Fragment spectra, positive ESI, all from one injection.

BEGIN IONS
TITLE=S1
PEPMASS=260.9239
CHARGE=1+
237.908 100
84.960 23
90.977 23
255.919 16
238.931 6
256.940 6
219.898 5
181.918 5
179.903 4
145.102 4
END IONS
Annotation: Likely inorganic or metal-containing ion. (p = 0.80). tR 13.9 min.

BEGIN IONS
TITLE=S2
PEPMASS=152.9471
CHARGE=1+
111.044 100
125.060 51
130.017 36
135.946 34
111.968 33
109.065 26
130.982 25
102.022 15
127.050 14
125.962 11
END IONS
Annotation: No confident formula. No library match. tR 14.6 min.

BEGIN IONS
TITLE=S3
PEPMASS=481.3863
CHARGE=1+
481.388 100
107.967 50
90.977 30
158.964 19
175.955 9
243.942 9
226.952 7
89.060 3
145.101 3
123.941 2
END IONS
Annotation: Small ions: 145.101 C11H13+, 89.060 C4H9O2+. No confident formula. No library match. tR 13.0 min.

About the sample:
Source given for the study: environmental samples
Instrument: Q Exactive
Study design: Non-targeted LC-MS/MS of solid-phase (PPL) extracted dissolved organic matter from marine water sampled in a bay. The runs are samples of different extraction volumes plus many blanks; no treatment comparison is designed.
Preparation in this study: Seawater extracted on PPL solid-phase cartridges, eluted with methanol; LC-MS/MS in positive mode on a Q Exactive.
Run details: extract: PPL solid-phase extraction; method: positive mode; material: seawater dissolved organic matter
Project: Marine DOM Hawaii K-Bay Survey
